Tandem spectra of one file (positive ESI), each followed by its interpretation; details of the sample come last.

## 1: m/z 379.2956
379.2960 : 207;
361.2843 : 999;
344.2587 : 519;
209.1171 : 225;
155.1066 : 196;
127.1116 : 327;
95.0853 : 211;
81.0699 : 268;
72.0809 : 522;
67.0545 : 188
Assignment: Ion formula probably C22H39N2O3+. This scan alone may not settle the call. RT 4.6 min.
Peaks:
  67.0545 C5H7+
  72.0809 C4H10N+
  81.0699 C6H9+
  95.0853 C7H11+
  127.1116 C8H15O+
  155.1066 C9H15O2+
  209.1171 C12H17O3+ (loss of C10H22N2)
  344.2587 C22H34NO2+ (loss of H2O + NH3)
  361.2843 C22H37N2O2+ (loss of H2O)
  379.2960 C22H39N2O3+ (precursor)

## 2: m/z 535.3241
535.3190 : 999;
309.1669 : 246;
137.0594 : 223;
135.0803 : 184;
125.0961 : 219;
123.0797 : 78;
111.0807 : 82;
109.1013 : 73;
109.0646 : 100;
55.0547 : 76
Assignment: By mass alone: 135.0803 C9H11O+, 125.0961 C8H13O+, 111.0807 C7H11O+, 109.1013 C8H13+, 109.0646 C7H9O+. RT 4.6 min.

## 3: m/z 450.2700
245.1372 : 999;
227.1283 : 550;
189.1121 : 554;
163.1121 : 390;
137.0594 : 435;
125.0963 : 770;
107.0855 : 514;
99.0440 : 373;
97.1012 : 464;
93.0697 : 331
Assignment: Ion formula probably C21H40NO9+. RT 4.6 min.
Peaks:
  93.0697 C7H9+
  97.1012 C7H13+
  99.0440 C5H7O2+
  107.0855 C8H11+
  125.0963 C8H13O+
  137.0594 C8H9O2+
  163.1121 C11H15O+
  189.1121 C9H17O4+
  227.1283 C12H19O4+
  245.1372 C12H21O5+

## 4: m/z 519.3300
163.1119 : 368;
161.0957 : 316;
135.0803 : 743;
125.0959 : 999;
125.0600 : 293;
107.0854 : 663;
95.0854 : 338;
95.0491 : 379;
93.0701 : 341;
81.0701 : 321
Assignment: The ion is C30H47O7+. This scan alone may not settle the call. RT 4.6 min.
Peaks:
  81.0701 C6H9+
  93.0701 C7H9+
  95.0491 C6H7O+
  95.0854 C7H11+
  107.0854 C8H11+
  125.0600 C7H9O2+
  125.0959 C8H13O+
  135.0803 C9H11O+
  161.0957 C11H13O+
  163.1119 C11H15O+
Possible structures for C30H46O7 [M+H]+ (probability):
  Cucurbitacin F, CC(C)(O)C=CC(=O)C(C)(O)C1C(O)CC2(C)C3CC=C4C(CC(O)C(O)C4(C)C)C3(C)C(=O)CC12C, p=15%
  Saponaceolide A, C=C1CCC(CCC2CCC3(OC2)OC2(O)CCC3(C)OC2(C)C)C(C)(C)C1CC=C1C(=O)OCC1O, p=6%
  Saponaceolide H, C=C1CCC(CCC2CCC3(OC2)OC2(O)CCC3(C)OC2(C)C)C(C)(C)C1C(O)C=C1CCOC1=O, p=6%
  other, p=73%

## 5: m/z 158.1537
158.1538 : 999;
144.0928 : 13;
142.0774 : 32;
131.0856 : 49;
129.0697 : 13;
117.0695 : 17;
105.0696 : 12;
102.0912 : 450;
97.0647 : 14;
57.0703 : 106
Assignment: Ion formula probably C9H20NO+. The call may need more than this one scan. RT 4.6 min.
Peaks:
  57.0703 C4H9+ (loss of C5H11NO)
  102.0912 C5H12NO+ (loss of C4H8)
  158.1538 C9H20NO+ (precursor)

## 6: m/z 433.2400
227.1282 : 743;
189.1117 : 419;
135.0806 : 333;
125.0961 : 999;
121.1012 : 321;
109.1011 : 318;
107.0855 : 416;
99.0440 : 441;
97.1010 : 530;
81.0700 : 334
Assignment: By mass alone: 135.0806 C9H11O+, 125.0961 C8H13O+, 121.1012 C9H13+, 109.1011 C8H13+, 107.0855 C8H11+, 99.0440 C5H7O2+, 97.1010 C7H13+, 81.0700 C6H9+. Candidate ion formulas, none certain: C25H37O4S+ (score 0.37, explains 96%). RT 4.6 min.

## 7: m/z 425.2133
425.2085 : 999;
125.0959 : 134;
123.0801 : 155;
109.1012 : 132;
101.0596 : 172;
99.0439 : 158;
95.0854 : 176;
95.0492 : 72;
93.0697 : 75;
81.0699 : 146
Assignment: By mass alone: 125.0959 C8H13O+, 123.0801 C8H11O+, 109.1012 C8H13+, 101.0596 C5H9O2+, 99.0439 C5H7O2+, 95.0854 C7H11+, 95.0492 C6H7O+, 93.0697 C7H9+, 81.0699 C6H9+. Candidate ion formulas, none certain: C26H33O3S+ (score 0.48, explains 100%); C17H33N2O10+ (score 0.10, explains 100%). RT 4.7 min.

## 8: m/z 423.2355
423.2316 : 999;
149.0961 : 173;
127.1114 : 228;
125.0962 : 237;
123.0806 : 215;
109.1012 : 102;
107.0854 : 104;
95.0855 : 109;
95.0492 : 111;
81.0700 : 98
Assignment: By mass alone: 149.0961 C10H13O+, 127.1114 C8H15O+, 125.0962 C8H13O+, 123.0806 C8H11O+, 109.1012 C8H13+, 107.0854 C8H11+, 95.0855 C7H11+, 95.0492 C6H7O+, 81.0700 C6H9+. Candidate ion formulas, none certain: C23H35O7+ (score 0.19, explains 91%). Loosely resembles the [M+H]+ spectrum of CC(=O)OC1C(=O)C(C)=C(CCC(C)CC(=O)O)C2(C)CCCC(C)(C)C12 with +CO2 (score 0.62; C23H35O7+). RT 4.7 min.

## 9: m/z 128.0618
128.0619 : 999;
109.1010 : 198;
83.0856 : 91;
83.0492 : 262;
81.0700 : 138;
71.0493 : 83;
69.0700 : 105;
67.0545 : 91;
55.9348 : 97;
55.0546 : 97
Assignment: By mass alone: 67.0545 C5H7+. RT 4.7 min.

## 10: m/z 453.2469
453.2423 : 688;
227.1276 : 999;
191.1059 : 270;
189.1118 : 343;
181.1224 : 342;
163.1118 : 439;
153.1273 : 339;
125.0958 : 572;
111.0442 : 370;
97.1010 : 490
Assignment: Possibly a dimer of the ion at 227.1276. Candidate ion formulas, none certain: C24H37O8+ (score 0.79, explains 100%). Under C24H37O8+: assigned ions: 227.1276 C12H19O4+, 191.1059 C12H15O2+, 189.1118 C9H17O4+, 181.1224 C11H17O2+, 163.1118 C11H15O+, 153.1273 C10H17O+, 125.0958 C8H13O+, 111.0442 C6H7O2+, 97.1010 C7H13+. RT 4.7 min.

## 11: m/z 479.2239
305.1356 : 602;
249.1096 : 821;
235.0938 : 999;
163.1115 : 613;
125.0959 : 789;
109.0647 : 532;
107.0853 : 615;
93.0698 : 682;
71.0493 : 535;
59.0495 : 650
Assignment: By mass alone: 163.1115 C11H15O+, 125.0959 C8H13O+, 109.0647 C7H9O+, 107.0853 C8H11+, 93.0698 C7H9+, 71.0493 C4H7O+, 59.0495 C3H7O+. Candidate ion formulas, none certain: C23H36NaO9+ (score 0.29, explains 100%). RT 4.7 min.

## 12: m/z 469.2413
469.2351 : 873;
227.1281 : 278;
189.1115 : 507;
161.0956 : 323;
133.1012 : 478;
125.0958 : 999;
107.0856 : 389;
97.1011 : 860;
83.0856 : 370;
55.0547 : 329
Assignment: By mass alone: 133.1012 C10H13+, 125.0958 C8H13O+, 107.0856 C8H11+, 97.1011 C7H13+, 83.0856 C6H11+, 55.0547 C4H7+. Candidate ion formulas, none certain: C24H37O9+ (score 0.32, explains 96%). RT 4.8 min.

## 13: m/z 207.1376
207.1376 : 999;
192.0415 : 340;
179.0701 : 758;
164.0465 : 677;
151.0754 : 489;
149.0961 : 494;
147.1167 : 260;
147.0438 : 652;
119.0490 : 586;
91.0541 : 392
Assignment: The ion is C13H19O2+. RT 4.8 min.
Peaks:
  91.0541 C7H7+ (loss of C6H12O2)
  119.0490 C8H7O+ (loss of C5H12O)
  147.1167 C11H15+ (loss of C2H4O2)
  149.0961 C10H13O+ (loss of C3H6O)
  151.0754 C9H11O2+ (loss of C4H8)
  207.1376 C13H19O2+ (precursor)

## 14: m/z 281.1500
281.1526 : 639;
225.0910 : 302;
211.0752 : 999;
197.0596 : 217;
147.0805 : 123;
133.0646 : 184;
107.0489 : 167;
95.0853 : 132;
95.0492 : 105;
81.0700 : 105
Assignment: By mass alone: 107.0489 C7H7O+, 95.0853 C7H11+, 95.0492 C6H7O+, 81.0700 C6H9+. RT 4.8 min.

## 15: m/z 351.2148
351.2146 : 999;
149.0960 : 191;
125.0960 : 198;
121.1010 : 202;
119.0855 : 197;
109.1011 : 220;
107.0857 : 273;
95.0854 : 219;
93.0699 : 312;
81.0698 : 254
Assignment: Ion formula probably C18H32NaO5+. RT 4.8 min.
Peaks:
  81.0698 C6H9+
  93.0699 C7H9+
  95.0854 C7H11+
  107.0857 C8H11+
  109.1011 C8H13+
  119.0855 C9H11+
  121.1010 C9H13+
  125.0960 C8H13O+
  149.0960 C10H13O+
  351.2146 C18H32NaO5+ (precursor)

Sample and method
Source: Homo sapiens
Mass spectrometer: Q Exactive
Method: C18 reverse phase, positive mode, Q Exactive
Treatment: baseline (normal sleep)
Material: stool
Extract: ethanol-water (9:1)
Time: visit 1
Project: ONR Primary - Stool
Tags: metabolomics, GNPS, Humans, Sleep
Accession: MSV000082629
